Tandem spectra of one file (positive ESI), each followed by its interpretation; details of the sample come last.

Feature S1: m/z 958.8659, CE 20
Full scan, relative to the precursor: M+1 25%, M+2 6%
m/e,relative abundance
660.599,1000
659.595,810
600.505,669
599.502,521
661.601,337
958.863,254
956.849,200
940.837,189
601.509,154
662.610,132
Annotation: Composition C61H114NO6+; not identified further. The selected precursor is its M+2 isotope peak. Retention time: 597 s.

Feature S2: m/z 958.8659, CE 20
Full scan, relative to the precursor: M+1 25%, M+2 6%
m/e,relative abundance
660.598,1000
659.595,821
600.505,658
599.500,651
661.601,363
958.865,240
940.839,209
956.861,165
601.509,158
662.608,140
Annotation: Composition C61H114NO6+; not identified further. The selected precursor is its M+2 isotope peak. Retention time: 597 s.

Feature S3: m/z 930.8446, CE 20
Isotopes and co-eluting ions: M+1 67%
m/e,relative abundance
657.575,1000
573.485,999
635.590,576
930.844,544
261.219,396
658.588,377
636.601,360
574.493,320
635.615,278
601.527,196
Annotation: Composition C59H112NO6+; not identified further. Retention time: 598 s.
Fragment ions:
930.844 = precursor
658.588 = C43H78O4+•
574.493 = C37H66O4+•
573.485 = C37H65O4+

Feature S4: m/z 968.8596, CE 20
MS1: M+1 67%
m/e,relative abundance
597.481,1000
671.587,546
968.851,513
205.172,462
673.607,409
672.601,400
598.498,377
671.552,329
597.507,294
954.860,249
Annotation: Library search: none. No formula scored well. Retention time: 598 s.

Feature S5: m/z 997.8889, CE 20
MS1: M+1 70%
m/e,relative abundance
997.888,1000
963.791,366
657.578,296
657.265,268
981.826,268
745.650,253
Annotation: Tentative composition C63H117N2O6+. Another ion of the same compound would help confirm this. Retention time: 598 s.

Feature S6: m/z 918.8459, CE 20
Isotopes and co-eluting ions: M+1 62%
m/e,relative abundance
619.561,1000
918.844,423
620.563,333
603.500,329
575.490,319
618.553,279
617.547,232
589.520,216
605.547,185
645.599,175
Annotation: Composition C58H112NO6+; not identified further. Retention time: 598 s.

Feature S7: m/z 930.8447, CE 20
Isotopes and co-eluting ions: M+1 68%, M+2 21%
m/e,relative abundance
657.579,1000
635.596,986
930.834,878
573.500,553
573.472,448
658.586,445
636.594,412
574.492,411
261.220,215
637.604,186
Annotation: Composition C59H112NO6+; not identified further. Likely class: Glycerolipids. A better scan would help confirm this. Retention time: 599 s.
Fragment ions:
658.586 = C43H78O4+•
657.579 = C43H77O4+
636.594 = C40H78NO4+
635.596 = C41H79O4+
573.472 = C36H63NO4+•
261.220 = C18H29O+

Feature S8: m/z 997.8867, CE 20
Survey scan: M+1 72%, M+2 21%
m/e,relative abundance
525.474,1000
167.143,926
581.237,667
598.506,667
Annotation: Composition C63H117N2O6+; not identified further. Another ion of the same compound would help confirm this. Retention time: 599 s.

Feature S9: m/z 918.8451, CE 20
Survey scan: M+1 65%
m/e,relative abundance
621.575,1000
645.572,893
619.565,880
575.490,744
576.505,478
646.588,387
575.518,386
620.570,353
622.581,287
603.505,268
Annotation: Composition C58H112NO6+; not identified further. Retention time: 599 s.
Fragment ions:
646.588 = C42H78O4+•
645.572 = C41H75NO4+•
619.565 = C40H75O4+
575.490 = C36H65NO4+•

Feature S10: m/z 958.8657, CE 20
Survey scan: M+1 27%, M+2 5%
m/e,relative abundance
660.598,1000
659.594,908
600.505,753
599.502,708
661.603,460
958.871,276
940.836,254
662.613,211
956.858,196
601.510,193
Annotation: Composition C61H114NO6+; not identified further. The selected precursor is its M+2 isotope peak. Retention time: 599 s.

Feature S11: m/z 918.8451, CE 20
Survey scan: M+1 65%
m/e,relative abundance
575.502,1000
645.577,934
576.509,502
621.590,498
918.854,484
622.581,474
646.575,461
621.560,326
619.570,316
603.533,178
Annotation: Composition C58H112NO6+; not identified further. A better scan would help confirm this. Retention time: 600 s.
Fragment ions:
918.854 = precursor
646.575 = C41H76NO4+
619.570 = C40H75O4+
603.533 = C39H71O4+
576.509 = C37H68O4+•
575.502 = C37H67O4+

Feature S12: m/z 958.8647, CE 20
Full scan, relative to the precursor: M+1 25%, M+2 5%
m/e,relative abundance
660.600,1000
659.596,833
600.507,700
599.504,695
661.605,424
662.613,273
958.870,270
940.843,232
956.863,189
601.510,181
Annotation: Composition C61H114NO6+; not identified further. Likely class: Glycerolipids. The selected precursor is its M+2 isotope peak. Retention time: 600 s.

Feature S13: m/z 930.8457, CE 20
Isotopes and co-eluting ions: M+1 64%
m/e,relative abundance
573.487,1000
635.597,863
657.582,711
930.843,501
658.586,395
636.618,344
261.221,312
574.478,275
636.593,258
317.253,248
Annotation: Composition C59H112NO6+; not identified further. A better scan would help confirm this. Retention time: 600 s.
Fragment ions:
930.843 = precursor
658.586 = C43H78O4+•
657.582 = C43H77O4+
636.618 = C45H80O+•
636.593 = C40H78NO4+
635.597 = C41H79O4+
573.487 = C37H65O4+
261.221 = C18H29O+

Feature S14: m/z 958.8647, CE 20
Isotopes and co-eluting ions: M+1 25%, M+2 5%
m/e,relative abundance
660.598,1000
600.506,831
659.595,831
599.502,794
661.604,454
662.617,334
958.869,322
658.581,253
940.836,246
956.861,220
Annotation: Composition C61H114NO6+; not identified further. The selected precursor is its M+2 isotope peak. Retention time: 601 s.

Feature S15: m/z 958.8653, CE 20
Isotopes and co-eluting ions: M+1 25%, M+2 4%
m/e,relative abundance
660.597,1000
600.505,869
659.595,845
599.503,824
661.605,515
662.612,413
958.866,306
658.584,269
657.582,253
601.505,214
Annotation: Composition C61H114NO6+; not identified further. The selected precursor is its M+2 isotope peak. Retention time: 602 s.

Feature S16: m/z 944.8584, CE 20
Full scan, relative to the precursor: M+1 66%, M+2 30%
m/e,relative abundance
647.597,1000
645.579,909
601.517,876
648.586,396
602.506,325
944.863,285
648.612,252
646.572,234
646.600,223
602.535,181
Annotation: Composition C60H114NO6+; not identified further. A better scan would help confirm this. Retention time: 602 s.
Fragment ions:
944.863 = precursor
647.597 = C42H79O4+
646.600 = C38H80NO6+
645.579 = C42H77O4+
602.535 = C35H72NO6+
601.517 = C39H69O4+

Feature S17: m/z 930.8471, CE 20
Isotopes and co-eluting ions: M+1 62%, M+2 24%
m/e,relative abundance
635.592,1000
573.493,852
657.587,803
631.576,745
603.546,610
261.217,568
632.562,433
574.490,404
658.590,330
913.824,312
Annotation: Composition C59H112NO6+; not identified further. Likely class: Glycerolipids. Retention time: 603 s.
Fragment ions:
913.824 = C59H109O6+
632.562 = C40H74NO4+

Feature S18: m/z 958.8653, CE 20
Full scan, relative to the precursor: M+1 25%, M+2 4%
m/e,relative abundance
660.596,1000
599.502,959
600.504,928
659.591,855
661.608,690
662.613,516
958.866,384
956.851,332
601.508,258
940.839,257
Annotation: Composition C61H114NO6+; not identified further. The selected precursor is its M+2 isotope peak. Retention time: 603 s.

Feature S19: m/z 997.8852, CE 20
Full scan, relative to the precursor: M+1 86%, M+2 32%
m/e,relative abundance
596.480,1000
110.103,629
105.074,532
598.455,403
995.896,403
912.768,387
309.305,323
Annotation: Composition C63H117N2O6+; not identified further. Another ion of the same compound would help confirm this. Retention time: 603 s.

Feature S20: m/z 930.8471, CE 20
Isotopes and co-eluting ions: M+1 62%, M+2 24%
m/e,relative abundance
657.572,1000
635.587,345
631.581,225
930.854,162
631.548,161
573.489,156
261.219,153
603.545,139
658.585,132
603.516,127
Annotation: Tentative composition C59H112NO6+. Retention time: 603 s.
Fragment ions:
930.854 = precursor
658.585 = C43H78O4+•
657.572 = C42H75NO4+•
573.489 = C37H65O4+

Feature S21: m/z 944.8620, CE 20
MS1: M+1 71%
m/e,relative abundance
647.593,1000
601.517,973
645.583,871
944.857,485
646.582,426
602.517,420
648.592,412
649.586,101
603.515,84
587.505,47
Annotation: Composition C60H114NO6+; not identified further. Likely class: Glycerolipids. Retention time: 604 s.
Fragment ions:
944.857 = precursor
648.592 = C41H78NO4+
645.583 = C42H77O4+
602.517 = C38H68NO4+
601.517 = C39H69O4+
587.505 = C38H67O4+

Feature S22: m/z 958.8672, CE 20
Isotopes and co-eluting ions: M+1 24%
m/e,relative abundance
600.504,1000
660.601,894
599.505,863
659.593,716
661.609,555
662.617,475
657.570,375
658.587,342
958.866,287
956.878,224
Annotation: Composition C61H114NO6+; not identified further. The selected precursor is its M+2 isotope peak. Retention time: 604 s.

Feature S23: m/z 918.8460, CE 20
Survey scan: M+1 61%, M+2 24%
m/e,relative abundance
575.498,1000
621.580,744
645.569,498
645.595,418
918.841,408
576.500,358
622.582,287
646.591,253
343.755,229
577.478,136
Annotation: Composition C58H112NO6+; not identified further. A better scan would help confirm this. Retention time: 604 s.

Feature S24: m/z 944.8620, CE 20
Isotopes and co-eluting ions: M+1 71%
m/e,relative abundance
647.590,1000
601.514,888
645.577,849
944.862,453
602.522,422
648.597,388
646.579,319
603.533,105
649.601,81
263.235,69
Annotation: Composition C60H114NO6+; not identified further. A better scan would help confirm this. Retention time: 605 s.

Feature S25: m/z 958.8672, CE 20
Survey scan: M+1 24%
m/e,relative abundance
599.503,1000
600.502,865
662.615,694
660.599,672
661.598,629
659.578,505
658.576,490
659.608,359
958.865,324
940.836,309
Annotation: Composition C61H114NO6+; not identified further. Likely class: Glycerolipids. The selected precursor is its M+2 isotope peak. Retention time: 605 s.

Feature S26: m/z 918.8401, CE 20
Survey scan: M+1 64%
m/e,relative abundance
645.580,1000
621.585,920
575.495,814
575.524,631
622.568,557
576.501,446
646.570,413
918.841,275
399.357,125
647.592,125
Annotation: Composition C58H112NO6+; not identified further. A better scan would help confirm this. Retention time: 606 s.
Fragment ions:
918.841 = precursor
645.580 = C42H77O4+
621.585 = C40H77O4+
576.501 = C36H66NO4+
575.524 = C34H71O6+

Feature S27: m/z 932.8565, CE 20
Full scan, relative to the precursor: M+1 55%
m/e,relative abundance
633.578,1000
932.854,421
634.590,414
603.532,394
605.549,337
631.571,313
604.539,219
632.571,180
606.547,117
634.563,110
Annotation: Composition C59H114NO6+; not identified further. Retention time: 606 s.
Fragment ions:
932.854 = precursor
632.571 = C41H76O4+•
606.547 = C38H72NO4+
605.549 = C39H73O4+
604.539 = C39H72O4+•
603.532 = C39H71O4+

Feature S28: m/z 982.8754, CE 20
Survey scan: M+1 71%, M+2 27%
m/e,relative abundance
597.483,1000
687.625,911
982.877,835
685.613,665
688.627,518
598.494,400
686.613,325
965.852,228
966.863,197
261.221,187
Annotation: Composition C63H116NO6+; not identified further. Retention time: 608 s.
Fragment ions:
982.877 = precursor
966.863 = C63H114O6+•
965.852 = C63H113O6+
688.627 = C44H82NO4+
687.625 = C45H83O4+
685.613 = C45H81O4+
598.494 = C39H66O4+•
261.221 = C18H29O+

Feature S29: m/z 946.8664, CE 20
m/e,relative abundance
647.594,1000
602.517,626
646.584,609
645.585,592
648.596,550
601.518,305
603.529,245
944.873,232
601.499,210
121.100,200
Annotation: Composition C60H114NO6+; not identified further. The selected precursor is its M+2 isotope peak. Retention time: 609 s.

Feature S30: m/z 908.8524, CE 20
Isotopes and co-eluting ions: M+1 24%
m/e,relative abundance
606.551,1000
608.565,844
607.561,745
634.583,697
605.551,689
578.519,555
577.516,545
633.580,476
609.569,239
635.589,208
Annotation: Composition C57H112NO6+; not identified further. The selected precursor is its M+2 isotope peak. Retention time: 609 s.

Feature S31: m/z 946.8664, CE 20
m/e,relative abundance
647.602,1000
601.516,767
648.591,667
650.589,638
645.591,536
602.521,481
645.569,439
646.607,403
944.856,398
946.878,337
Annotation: Composition C60H114NO6+; not identified further. The selected precursor is its M+2 isotope peak. Retention time: 610 s.

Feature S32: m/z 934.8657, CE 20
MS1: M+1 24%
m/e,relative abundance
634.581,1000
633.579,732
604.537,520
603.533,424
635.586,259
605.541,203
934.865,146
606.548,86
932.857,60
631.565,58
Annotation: Composition C59H114NO6+; not identified further. The selected precursor is its M+2 isotope peak. Retention time: 610 s.

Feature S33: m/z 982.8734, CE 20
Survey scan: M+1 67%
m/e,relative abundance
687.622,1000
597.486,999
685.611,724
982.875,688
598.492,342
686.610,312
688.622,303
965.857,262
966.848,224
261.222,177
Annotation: Composition C63H116NO6+; not identified further. Likely class: Glycerolipids. Retention time: 610 s.
Fragment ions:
982.875 = precursor
966.848 = C62H112NO6+
965.857 = C63H113O6+
688.622 = C44H82NO4+
686.610 = C44H80NO4+
685.611 = C45H81O4+
598.492 = C39H66O4+•
597.486 = C39H65O4+
261.222 = C18H29O+

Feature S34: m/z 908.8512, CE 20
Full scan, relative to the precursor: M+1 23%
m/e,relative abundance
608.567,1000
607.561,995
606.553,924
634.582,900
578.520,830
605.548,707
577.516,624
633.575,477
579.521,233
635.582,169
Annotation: Composition C57H112NO6+; not identified further. The selected precursor is its M+2 isotope peak. Retention time: 611 s.

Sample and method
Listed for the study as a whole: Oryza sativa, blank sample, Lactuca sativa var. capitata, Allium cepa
Acquired on: Waters Xevo G2 Q-Tof
Run details: cultivar: Enrei; tissue: seed; organism: Glycine max
Dataset: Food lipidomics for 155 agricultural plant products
